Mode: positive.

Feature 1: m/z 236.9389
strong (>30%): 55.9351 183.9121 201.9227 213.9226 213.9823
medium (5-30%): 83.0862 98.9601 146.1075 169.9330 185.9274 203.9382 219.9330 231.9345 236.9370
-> Likely inorganic or metal-containing ion. Estimated probability 0.80. Observed at 4.7 min.

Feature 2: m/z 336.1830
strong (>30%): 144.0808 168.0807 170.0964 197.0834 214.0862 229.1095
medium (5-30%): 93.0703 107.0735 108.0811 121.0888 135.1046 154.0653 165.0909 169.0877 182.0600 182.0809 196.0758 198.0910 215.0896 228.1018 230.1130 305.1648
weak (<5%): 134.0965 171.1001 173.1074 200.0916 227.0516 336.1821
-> Small ions: 170.0964 C12H12N+, 144.0808 C10H10N+, 108.0811 C7H10N+, 93.0703 C7H9+. Observed at 4.9 min.

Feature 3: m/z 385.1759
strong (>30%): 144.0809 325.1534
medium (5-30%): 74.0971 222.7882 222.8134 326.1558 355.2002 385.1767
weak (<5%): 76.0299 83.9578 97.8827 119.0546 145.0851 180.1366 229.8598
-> Composition C21H25N2O5+; not identified further. This scan alone may not settle the call. Estimated probability 0.97. Observed at 4.6 min.
Annotated peaks: m/z 74.0971 C4H12N+ | m/z 144.0809 C10H10N+ | m/z 385.1767 C21H25N2O5+ precursor

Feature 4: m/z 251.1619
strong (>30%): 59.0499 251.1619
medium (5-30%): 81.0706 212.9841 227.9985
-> Best ion formula, uncertain: C13H24NaO3+. Estimated probability 0.52. Observed at 4.9 min.
Possible structures for C13H24O3 [M+Na]+ (probability): 0.26 CC1CCC(C(C)C)C2(C1)OCC(CO)O2 | 0.74 something else
Annotated peaks: m/z 59.0499 C3H7O+ | m/z 81.0706 C6H9+ | m/z 251.1619 C13H24NaO3+ precursor

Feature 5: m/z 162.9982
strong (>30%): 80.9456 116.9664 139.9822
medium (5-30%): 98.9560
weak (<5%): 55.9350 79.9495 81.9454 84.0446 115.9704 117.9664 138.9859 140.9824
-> Likely inorganic or metal-containing ion. Estimated probability 0.80. Observed at 4.7 min.

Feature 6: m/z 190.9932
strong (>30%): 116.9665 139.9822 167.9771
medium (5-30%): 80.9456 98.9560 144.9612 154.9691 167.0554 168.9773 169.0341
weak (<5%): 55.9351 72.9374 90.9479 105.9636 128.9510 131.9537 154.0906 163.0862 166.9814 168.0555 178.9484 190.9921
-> Likely inorganic or metal-containing ion. Estimated probability 0.80. Observed at 4.6 min.

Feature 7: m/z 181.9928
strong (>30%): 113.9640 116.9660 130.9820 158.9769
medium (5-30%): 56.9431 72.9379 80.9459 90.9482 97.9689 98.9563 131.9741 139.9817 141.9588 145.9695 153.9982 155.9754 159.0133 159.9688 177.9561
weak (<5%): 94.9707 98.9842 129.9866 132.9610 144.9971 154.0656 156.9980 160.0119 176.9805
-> Likely inorganic or metal-containing ion. Estimated probability 0.80. Observed at 4.7 min.

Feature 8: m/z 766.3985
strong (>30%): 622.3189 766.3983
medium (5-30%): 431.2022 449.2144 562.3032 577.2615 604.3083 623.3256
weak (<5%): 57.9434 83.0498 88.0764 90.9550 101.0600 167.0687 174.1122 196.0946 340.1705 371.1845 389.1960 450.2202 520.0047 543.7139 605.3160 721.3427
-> Tentatively COC1C(OC(C)=O)CC(=O)OC(C)CC=CC=CC(O)C(C)CC(CC=O)C1OC1OC(C)C(OC2CC(C)(O)C(O)C(C)O2)C(N(C)C)C1O or a related isomer (C37H61NO14, [M+Na]+). Likely class: Organooxygen compounds. Estimated probability 0.53. Observed at 4.8 min.
Possible structures for C37H61NO14 [M+Na]+ (probability): 0.43 COC1C(OC(C)=O)CC(=O)OC(C)CC=CC=CC(O)C(C)CC(CC=O)C1OC1OC(C)C(OC2CC(C)(O)C(O)C(C)O2)C(N(C)C)C1O | 0.16 COC1C(O)CC(=O)OC(C)CC=CC=CC(OC(C)=O)C(C)CC(CC=O)C1OC1OC(C)C(OC2CC(C)(O)C(O)C(C)O2)C(N(C)C)C1O | 0.03 COC1C(OC(C)=O)CC(=O)OC(C)CC=CC=CC(O)C(C)CC(C(C)=O)C1OC1OC(C)C(OC2CC(C)(O)C(O)C(C)O2)C(N(C)C)C1O | 0.38 something else
Annotated peaks: m/z 83.0498 C5H7O+ | m/z 88.0764 C4H10NO+ | m/z 101.0600 C5H9O2+ | m/z 167.0687 C7H12NaO3+ | m/z 174.1122 C8H16NO3+ | m/z 196.0946 C8H15NNaO3+ | m/z 340.1705 C24H22NO+ | m/z 371.1845 C20H28NaO5+ | m/z 389.1960 C22H29O6+ | m/z 449.2144 C22H34NaO8+ | m/z 562.3032 C30H44NO9+ | m/z 577.2615 C28H42NaO11+ | m/z 623.3256 C27H52NaO14+ | m/z 721.3427 C35H54NaO14+ (loss of C2H7N) | m/z 766.3983 C37H61NNaO14+ precursor

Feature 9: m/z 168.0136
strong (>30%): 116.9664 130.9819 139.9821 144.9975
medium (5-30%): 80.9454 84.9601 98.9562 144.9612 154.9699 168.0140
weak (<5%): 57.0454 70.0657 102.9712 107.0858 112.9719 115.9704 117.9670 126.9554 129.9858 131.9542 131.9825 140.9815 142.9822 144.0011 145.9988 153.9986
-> Likely inorganic or metal-containing ion. Estimated probability 0.80. Observed at 4.7 min.

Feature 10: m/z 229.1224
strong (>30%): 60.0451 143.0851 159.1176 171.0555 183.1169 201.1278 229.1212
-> Best ion formula, uncertain: C15H17O2+. Estimated probability 0.71. Observed at 4.9 min.
Possible structures for C15H16O2 [M+H]+ (probability): 0.11 (2,3,4,5-tetramethylnaphthalen-1-yl) formate, Cc1c(C)c(C)c2c(C)cccc2c1OC=O | 0.05 O=CC1=CC2=CC3=CC(=O)CCC3CC2CC1 | 0.03 O=C1C=C2C3=C(CCCC3)C(=O)C23CCCC13 | 0.81 something else
Annotated peaks: m/z 143.0851 C11H11+ (loss of C4H6O2) | m/z 159.1176 C12H15+ (loss of C3H2O2) | m/z 183.1169 C14H15+ (loss of CH2O2) | m/z 201.1278 C14H17O+ (loss of CO) | m/z 229.1212 C15H17O2+ precursor

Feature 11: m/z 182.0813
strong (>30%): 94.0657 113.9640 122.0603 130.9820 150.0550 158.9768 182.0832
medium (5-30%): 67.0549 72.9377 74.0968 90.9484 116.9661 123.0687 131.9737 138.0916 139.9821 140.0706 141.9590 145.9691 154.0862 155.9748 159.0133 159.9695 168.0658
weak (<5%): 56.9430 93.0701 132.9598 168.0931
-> Neutral losses: CH4O to 150.0550, C2H4O2 to 122.0603. Small ions: 168.0658 C8H10NO3+, 154.0862 C8H12NO2+, 140.0706 C7H10NO2+, 138.0916 C8H12NO+, 122.0603 C7H8NO+, 94.0657 C6H8N+. Observed at 4.9 min.

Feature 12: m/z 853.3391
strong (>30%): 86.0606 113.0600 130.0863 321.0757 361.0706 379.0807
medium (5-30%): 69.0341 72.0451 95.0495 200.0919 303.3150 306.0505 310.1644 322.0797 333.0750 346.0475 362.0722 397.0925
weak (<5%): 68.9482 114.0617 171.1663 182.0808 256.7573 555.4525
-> Small ions: 130.0863 C6H12NO2+, 113.0600 C6H9O2+, 95.0495 C6H7O+, 86.0606 C4H8NO+. Observed at 4.9 min.

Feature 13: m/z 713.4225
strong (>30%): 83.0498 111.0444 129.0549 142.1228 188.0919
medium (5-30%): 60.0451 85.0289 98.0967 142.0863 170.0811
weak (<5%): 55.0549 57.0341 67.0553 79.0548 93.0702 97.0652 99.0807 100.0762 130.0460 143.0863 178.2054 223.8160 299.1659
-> Best ion formula, uncertain: C36H61N2O12+. Estimated probability 0.77. Observed at 4.7 min.
Annotated peaks: m/z 55.0549 C4H7+ | m/z 60.0451 C2H6NO+ | m/z 83.0498 C5H7O+ | m/z 85.0289 C4H5O2+ | m/z 93.0702 C7H9+ | m/z 97.0652 C6H9O+ | m/z 98.0967 C6H12N+ | m/z 111.0444 C6H7O2+ | m/z 129.0549 C6H9O3+ | m/z 142.0863 C7H12NO2+ | m/z 142.1228 C8H16NO+ | m/z 170.0811 C8H12NO3+ | m/z 188.0919 C8H14NO4+

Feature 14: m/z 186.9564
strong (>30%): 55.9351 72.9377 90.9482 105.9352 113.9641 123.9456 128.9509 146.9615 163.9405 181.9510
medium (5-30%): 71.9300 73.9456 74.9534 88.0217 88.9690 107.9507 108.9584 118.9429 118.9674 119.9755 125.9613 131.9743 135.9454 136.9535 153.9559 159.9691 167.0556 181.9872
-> Likely inorganic or metal-containing ion. Estimated probability 0.80. Observed at 4.6 min.

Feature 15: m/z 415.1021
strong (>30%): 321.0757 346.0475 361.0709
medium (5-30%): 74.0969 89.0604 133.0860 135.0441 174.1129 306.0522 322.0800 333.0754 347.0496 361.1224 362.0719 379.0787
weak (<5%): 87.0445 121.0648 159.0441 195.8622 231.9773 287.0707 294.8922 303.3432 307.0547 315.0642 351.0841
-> [M+H]+ of C21H18O9, probably Adriamycinone, COc1cccc2c1C(=O)c1c(O)c3c(c(O)c1C2=O)CC(O)(C(=O)CO)CC3O. Likely class: Naphthacenes. Estimated probability 0.77. Observed at 4.8 min.
Possible structures for C21H18O9 [M+H]+ (probability): 0.77 Adriamycinone, COc1cccc2c1C(=O)c1c(O)c3c(c(O)c1C2=O)CC(O)(C(=O)CO)CC3O | 0.23 something else
Annotated peaks: m/z 89.0604 C4H9O2+ | m/z 135.0441 C8H7O2+ methylenedioxybenzyl or methoxybenzoyl | m/z 306.0522 C18H10O5+• | m/z 321.0757 C19H13O5+ (loss of C2H6O4) | m/z 333.0754 C20H13O5+ (loss of CH6O4) | m/z 361.0709 C21H13O6+ (loss of 3 H2O)

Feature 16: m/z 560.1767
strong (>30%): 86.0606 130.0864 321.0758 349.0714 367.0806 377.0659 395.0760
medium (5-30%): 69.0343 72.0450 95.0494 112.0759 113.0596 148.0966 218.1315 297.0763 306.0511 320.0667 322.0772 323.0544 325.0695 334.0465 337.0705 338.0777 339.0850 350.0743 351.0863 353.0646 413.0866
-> Tentatively COc1cccc2c1C(=O)c1c(O)c3c(c(O)c1C2=O)CC(O)(C(=O)C(O)O)CC3OC1CC(N)C(O)C(C)O1 or a related isomer (C27H29NO12, [M+H]+). Likely class: Anthracyclines. Estimated probability 0.52. Observed at 4.8 min.
Possible structures for C27H29NO12 [M+H]+ (probability): 0.23 COc1cccc2c1C(=O)c1c(O)c3c(c(O)c1C2=O)CC(O)(C(=O)C(O)O)CC3OC1CC(N)C(O)C(C)O1 | 0.04 COc1cccc2c1C(=O)c1c(O)c3c(c(O)c1C2=O)CC(O)(C(=O)CO)CC3(O)OC1CC(N)C(O)C(C)O1 | 0.73 something else
Annotated peaks: m/z 69.0343 C4H5O+ | m/z 72.0450 C3H6NO+ | m/z 86.0606 C4H8NO+ | m/z 95.0494 C6H7O+ | m/z 112.0759 C6H10NO+ | m/z 113.0596 C6H9O2+ | m/z 130.0864 C6H12NO2+ | m/z 148.0966 C6H14NO3+ | m/z 297.0763 C17H13O5+ | m/z 321.0758 C19H13O5+ | m/z 337.0705 C19H13O6+ | m/z 349.0714 C20H13O6+ | m/z 351.0863 C20H15O6+ | m/z 395.0760 C21H15O8+ | m/z 413.0866 C21H17O9+

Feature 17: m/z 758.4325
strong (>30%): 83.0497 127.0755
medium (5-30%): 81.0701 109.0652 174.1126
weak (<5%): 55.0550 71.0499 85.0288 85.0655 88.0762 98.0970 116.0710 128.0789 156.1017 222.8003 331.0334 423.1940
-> Tentatively CCC(=O)OC1C=CC=CCC(C)OC(=O)CC(O)C(OC)C(OC2OC(C)C(OC3CC(C)(O)C(O)C(C)O3)C(N(C)C)C2O)C(CC=O)CC1C or a related isomer (C38H63NO14, [M+H]+). Estimated probability 0.52. Observed at 4.9 min.
Possible structures for C38H63NO14 [M+H]+ (probability): 0.16 Leucomycin A7, CCC(=O)OC1C(C)OC(OC2C(C)OC(OC3C(CC=O)CC(C)C(O)C=CC=CCC(C)OC(=O)CC(O)C3OC)C(O)C2N(C)C)CC1(C)O | 0.03 CCC(=O)OC1C=CC=CCC(C)OC(=O)CC(O)C(OC)C(OC2OC(C)C(OC3CC(C)(O)C(O)C(C)O3)C(N(C)C)C2O)C(CC=O)CC1C | 0.81 something else
Annotated peaks: m/z 81.0701 C6H9+ | m/z 83.0497 C5H7O+ | m/z 109.0652 C7H9O+ | m/z 127.0755 C7H11O2+ | m/z 174.1126 C8H16NO3+

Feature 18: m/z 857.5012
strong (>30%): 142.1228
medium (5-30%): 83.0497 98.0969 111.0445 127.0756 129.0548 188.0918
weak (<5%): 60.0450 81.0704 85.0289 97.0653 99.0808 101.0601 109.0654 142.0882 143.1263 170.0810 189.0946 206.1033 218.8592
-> Best ion formula, uncertain: C43H73N2O15+. Likely class: Organooxygen compounds. Estimated probability 0.74. Observed at 4.7 min.
Annotated peaks: m/z 83.0497 C5H7O+ | m/z 98.0969 C6H12N+ | m/z 111.0445 C6H7O2+ | m/z 127.0756 C7H11O2+ | m/z 129.0548 C6H9O3+ | m/z 142.1228 C8H16NO+ | m/z 188.0918 C8H14NO4+

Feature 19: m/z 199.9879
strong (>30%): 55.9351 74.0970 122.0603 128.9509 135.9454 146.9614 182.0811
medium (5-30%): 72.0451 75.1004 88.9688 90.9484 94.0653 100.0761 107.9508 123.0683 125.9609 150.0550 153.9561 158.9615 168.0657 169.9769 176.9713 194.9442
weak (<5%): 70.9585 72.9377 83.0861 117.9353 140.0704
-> Likely inorganic or metal-containing ion. Estimated probability 0.80. Observed at 4.8 min.

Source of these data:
Instrument: Q Exactive HF
Study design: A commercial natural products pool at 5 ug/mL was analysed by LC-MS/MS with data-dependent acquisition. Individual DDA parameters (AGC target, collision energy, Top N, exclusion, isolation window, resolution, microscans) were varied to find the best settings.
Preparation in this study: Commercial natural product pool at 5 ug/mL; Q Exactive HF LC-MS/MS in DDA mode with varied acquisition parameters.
This injection: material: commercial natural products pool; dose: 5 ug/mL; method: DDA, isolation window setting 2
Dataset: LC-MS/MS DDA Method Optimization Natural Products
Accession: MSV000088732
